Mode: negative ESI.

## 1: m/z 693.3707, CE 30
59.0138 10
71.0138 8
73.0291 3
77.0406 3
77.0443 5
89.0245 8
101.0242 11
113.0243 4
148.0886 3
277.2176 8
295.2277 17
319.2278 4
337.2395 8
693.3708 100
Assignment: Fragment formulas: 295.2277 C18H31O3-, 277.2176 C18H29O2-, 101.0242 C4H5O3-, 89.0245 C3H5O3-, 71.0138 C3H3O2-, 59.0138 C2H3O2-. Ion formula probably C33H57O15-. (p = 0.58). Elutes at 703 s.

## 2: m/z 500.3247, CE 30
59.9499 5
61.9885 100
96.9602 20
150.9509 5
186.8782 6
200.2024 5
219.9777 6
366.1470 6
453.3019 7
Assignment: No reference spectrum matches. Formula candidates: C26H46NO8- 0.12. Elutes at 726 s.

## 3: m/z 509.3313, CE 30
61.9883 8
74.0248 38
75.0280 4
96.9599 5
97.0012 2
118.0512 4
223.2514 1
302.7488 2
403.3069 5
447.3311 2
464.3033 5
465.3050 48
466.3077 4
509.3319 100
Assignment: Ion formula C28H46NO7-; adduct and structure open. Class: Steroids and steroid derivatives. What was isolated is the M+1 isotope of that ion. (p = 0.96). Elutes at 688 s.

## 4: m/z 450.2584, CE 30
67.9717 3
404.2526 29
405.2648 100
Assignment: Ion formula C25H37O7-; adduct and structure open. Class: Steroids and steroid derivatives. What was isolated is the M+1 isotope of that ion. (p = 0.93). Elutes at 712 s.

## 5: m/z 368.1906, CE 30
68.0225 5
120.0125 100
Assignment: C19H30NO4S-; most likely C19H31NO4S as [M-H]-. No structure assigned. A better scan would help confirm this. (p = 0.90). Elutes at 715 s.
Structure candidates for C19H31NO4S [M-H]-, most likely first: CC(=CCCC(C)=CCNC(CS)C(=O)O)CCC=C(C)CC(=O)O (0.17) | other (0.83)

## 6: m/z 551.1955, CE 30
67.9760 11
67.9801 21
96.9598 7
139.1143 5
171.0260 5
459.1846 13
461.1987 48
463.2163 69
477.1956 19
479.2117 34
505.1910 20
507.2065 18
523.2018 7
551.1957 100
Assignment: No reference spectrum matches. Formula candidates: C29H32N2O7P- 0.12; C19H39N2O12S2- 0.12. Losses from the precursor: CO2 to 507.2065, C2H2O3 to 477.1956. Elutes at 710 s.

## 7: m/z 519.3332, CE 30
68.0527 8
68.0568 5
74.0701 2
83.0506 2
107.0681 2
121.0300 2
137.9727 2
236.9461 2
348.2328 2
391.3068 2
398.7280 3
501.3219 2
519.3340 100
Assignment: Main product ions: 501.3219 C30H45O6-, 121.0300 C7H5O2-, 83.0506 C5H7O-. Ion formula probably C30H47O7-. Elutes at 698 s.

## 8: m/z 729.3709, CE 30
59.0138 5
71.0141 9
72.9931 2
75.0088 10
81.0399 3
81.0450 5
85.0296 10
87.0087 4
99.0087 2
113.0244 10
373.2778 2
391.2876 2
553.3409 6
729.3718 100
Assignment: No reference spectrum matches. No formula scored well. Elutes at 716 s.

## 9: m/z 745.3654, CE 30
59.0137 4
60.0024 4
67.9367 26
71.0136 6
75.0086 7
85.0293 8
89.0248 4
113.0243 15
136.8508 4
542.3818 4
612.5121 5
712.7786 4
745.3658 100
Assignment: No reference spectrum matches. No formula scored well. Elutes at 687 s.

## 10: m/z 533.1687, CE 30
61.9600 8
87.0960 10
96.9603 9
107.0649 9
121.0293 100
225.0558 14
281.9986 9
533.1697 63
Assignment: Ion formula C26H29O12-; adduct and structure open. A better scan would help confirm this. (p = 0.95). Elutes at 697 s.

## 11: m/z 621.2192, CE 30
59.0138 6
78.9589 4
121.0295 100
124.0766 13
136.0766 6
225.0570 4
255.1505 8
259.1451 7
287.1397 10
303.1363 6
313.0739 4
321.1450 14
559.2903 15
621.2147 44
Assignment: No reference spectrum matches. No formula scored well. Elutes at 701 s.

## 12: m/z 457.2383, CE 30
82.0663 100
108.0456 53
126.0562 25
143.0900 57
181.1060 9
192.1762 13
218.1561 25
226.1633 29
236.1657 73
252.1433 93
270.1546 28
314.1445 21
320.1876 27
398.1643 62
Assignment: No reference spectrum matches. Formula candidates: C22H37N2O6S- 0.39. Losses from the precursor: C3H9N to 398.1643. Elutes at 715 s.

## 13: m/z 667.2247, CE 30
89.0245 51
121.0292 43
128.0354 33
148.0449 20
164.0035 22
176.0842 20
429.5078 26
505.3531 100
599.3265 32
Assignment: Fragments: 121.0292 C7H5O2-, 89.0245 C3H5O3-. Ion formula probably C31H39O16-. Much of the strong signal is not assigned to this ion. Elutes at 701 s.

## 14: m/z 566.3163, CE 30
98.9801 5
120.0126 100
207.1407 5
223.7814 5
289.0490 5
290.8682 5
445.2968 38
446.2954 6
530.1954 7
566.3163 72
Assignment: Assigned ions: 445.2968 C27H41O5-, 120.0126 C3H6NO2S-. Ion formula probably C30H48NO7S-. (p = 0.51). Elutes at 689 s.

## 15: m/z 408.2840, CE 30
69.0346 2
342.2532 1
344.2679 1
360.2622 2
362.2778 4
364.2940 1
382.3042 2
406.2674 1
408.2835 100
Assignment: Ion formula C24H39O5-; adduct and structure open. What was isolated is the M+1 isotope of that ion. Elutes at 680 s.

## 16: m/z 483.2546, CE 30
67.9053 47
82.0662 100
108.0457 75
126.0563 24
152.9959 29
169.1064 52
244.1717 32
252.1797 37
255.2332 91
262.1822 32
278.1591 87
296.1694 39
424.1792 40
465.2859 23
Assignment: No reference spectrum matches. No formula scored well. Losses from the precursor: C3H9N to 424.1792. Elutes at 723 s.

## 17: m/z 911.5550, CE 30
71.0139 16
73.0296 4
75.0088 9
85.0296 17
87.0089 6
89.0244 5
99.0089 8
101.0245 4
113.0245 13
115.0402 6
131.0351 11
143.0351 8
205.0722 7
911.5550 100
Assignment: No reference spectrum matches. No formula scored well. Elutes at 717 s.

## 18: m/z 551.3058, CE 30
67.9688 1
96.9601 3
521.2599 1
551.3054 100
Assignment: Ion formula probably C30H47O7S-. (p = 0.61). Elutes at 696 s.
Structure candidates for C30H48O7S [M-H]-, most likely first: CC1(C)CCC2(C(=O)O)C(O)CC3(C)C(=CCC4C5(C)CCC(OS(=O)(=O)O)C(C)(C)C5CCC43C)C2C1 (0.37) | capisterone B, CC(C)CC(=O)CC(C)C1CCC2(C)C3CCC4C(CO)(COS(=O)(=O)O)C(=O)CCC45CC35CCC12C (0.05) | Triterpenoid, CC1(C)CCC2(C(=O)O)CCC3(C)C(=CCC4C5(C)CCC(O)C(C)(COS(=O)(=O)O)C5CCC43C)C2C1 (0.04) | other (0.54)

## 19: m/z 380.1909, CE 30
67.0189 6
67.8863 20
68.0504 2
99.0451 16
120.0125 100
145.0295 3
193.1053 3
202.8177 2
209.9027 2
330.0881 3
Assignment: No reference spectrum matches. Formula candidates: C20H30NO4S- 0.84. If right, neutral C20H31NO4S, [M-H]-. Under C20H30NO4S-: main product ions: 120.0125 C3H6NO2S-, 99.0451 C5H7O2-. Elutes at 719 s.

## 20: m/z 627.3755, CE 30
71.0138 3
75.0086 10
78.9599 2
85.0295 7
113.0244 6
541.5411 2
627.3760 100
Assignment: Main product ions: 85.0295 C4H5O2-, 75.0086 C2H3O3-. C33H55O11-; most likely C33H56O11 as [M-H]-. No structure assigned. Class: Steroids and steroid derivatives. (p = 0.87). Elutes at 703 s.

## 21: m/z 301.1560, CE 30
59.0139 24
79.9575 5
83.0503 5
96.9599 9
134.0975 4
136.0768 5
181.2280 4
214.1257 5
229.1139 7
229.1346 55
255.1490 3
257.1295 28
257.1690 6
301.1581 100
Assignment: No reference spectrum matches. Formula candidates: C17H21N2O3- 0.95. Under C17H21N2O3-: peaks explained: 257.1295 C15H17N2O2-, 229.1346 C14H17N2O-. Elutes at 694 s.

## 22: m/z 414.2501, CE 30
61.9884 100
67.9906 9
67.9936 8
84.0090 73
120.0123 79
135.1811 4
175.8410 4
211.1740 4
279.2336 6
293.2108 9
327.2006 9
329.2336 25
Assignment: Main product ions: 329.2336 C18H33O5-, 279.2336 C18H31O2-, 84.0090 C3H2NO2-. Ion formula probably C21H36NO7-. (p = 0.53). Elutes at 680 s.

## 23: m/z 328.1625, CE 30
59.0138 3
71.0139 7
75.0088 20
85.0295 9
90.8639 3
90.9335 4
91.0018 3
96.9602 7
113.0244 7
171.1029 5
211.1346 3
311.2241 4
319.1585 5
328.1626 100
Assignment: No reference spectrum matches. Formula candidates: C12H26NO9- 0.10. Elutes at 727 s.

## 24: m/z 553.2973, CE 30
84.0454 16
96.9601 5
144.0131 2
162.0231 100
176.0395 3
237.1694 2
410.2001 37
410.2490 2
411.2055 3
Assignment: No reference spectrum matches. Formula candidates: C27H46N4O4PS- 0.32. Elutes at 714 s.

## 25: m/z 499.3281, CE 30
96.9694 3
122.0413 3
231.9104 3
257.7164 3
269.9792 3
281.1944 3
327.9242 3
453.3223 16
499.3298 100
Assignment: Ion formula probably C27H47O8-. Elutes at 682 s.

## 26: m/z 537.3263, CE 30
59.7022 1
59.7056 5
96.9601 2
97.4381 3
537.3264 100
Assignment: Ion formula C30H49O6S-; adduct and structure open. A better scan would help confirm this. Elutes at 709 s.

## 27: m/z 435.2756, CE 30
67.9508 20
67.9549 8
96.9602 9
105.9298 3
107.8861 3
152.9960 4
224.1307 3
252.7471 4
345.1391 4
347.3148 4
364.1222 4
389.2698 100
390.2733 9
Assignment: Ion formula C25H39O6-; adduct and structure open. Class: Steroids and steroid derivatives. A better scan would help confirm this. (p = 0.98). Elutes at 729 s.

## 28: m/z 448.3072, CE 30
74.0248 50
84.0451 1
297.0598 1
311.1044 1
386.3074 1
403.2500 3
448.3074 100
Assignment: Fragments: 403.2500 C24H35O5-, 74.0248 C2H4NO2-. Likely Glycoursodeoxycholic acid, CC(CCC(=O)NCC(=O)O)C1CCC2C3C(O)CC4CC(O)CCC4(C)C3CCC12C or a close isomer (C26H43NO5, [M-H]-). Class: Steroids and steroid derivatives. (p = 0.76). Elutes at 694 s.
Structure candidates for C26H43NO5 [M-H]-, most likely first: Glycohyodeoxycholic acid, CC(CCC(=O)NCC(=O)O)C1CCC2C3CC(O)C4CC(O)CCC4(C)C3CCC12C (0.15) | glycodeoxycholic acid, CC(CCC(=O)NCC(=O)O)C1CCC2C3CCC4CC(O)CCC4(C)C3CC(O)C12C (0.13) | Glycoursodeoxycholic acid, CC(CCC(=O)NCC(=O)O)C1CCC2C3C(O)CC4CC(O)CCC4(C)C3CCC12C (0.08) | other (0.64)

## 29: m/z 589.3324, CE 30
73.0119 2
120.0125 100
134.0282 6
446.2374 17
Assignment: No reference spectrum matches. Formula candidates: C32H49N2O6S- 0.84. If right, neutral C32H50N2O6S, [M-H]-. Under C32H49N2O6S-: fragment formulas: 446.2374 C25H36NO4S-, 134.0282 C4H8NO2S-, 120.0125 C3H6NO2S-. Elutes at 715 s.

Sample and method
Acquired on: Thermo Scientific Q Exactive Plus
